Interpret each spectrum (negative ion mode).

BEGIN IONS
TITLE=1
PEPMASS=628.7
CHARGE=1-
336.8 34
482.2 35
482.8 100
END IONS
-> Reads as inorganic or metal-containing ion. RT 105.1 min. CE 35.

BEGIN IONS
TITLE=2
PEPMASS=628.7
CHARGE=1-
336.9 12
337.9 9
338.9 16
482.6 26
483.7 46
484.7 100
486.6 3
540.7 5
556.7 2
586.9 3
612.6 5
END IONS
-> Reads as inorganic or metal-containing ion. RT 105.2 min. CE 35.

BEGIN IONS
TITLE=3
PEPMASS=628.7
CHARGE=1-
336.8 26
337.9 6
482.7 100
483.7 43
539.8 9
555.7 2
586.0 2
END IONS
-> Reads as inorganic or metal-containing ion. RT 105.3 min. CE 35.

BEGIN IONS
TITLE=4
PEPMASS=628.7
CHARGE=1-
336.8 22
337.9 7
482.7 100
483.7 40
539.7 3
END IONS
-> Reads as inorganic or metal-containing ion. RT 105.2 min. CE 35.

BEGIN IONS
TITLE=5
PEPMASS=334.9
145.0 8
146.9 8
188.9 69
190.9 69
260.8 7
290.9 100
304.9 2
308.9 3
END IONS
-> Reads as inorganic or metal-containing ion. RT 105.3 min. CE 35.

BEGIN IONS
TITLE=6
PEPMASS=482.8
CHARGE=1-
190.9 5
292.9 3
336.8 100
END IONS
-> Reads as inorganic or metal-containing ion. RT 105.1 min. CE 35.

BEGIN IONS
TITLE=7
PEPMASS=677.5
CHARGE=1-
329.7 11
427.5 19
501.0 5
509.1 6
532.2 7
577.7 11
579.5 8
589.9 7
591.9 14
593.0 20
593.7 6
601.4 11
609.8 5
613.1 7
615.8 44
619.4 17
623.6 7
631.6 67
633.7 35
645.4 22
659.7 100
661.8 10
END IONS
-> Reads as inorganic or metal-containing ion. RT 104.9 min. CE 35.

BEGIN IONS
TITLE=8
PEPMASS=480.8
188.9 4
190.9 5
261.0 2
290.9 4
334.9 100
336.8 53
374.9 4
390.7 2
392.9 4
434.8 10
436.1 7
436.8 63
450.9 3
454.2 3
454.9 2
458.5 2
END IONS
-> Reads as inorganic or metal-containing ion. RT 105.3 min. CE 35.

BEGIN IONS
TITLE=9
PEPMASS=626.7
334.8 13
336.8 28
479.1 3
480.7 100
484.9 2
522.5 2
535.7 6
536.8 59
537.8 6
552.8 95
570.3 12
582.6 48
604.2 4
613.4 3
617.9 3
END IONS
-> Reads as inorganic or metal-containing ion. RT 105.1 min. CE 35.

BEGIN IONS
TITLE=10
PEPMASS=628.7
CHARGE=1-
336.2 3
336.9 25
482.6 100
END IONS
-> Reads as inorganic or metal-containing ion. RT 105.2 min. CE 35.

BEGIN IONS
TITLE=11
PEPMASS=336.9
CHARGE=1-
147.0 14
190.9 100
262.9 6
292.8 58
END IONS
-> Reads as inorganic or metal-containing ion. This scan alone may not settle the call. RT 105.2 min. CE 35.

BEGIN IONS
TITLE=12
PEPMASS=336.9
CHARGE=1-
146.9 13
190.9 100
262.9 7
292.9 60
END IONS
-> Reads as inorganic or metal-containing ion. RT 105.1 min. CE 35.

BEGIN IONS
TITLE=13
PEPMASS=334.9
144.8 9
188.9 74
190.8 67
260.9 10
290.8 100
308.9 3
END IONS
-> Reads as inorganic or metal-containing ion. RT 105.3 min. CE 35.

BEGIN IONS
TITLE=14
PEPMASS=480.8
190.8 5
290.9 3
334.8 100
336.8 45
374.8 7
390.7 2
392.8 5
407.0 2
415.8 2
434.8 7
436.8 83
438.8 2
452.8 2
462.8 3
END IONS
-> Reads as inorganic or metal-containing ion. RT 105.3 min. CE 35.

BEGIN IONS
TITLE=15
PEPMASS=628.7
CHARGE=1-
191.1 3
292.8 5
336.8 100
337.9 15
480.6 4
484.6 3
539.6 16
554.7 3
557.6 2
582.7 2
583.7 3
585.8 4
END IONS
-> Reads as inorganic or metal-containing ion. RT 105.2 min. CE 35.

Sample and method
Listed for the study as a whole: food metagenome, blank sample
Instrument: LTQ-FT (Thermo Fisher Scientific)
Run details: food: Liquid milk; organism: food metagenome
Data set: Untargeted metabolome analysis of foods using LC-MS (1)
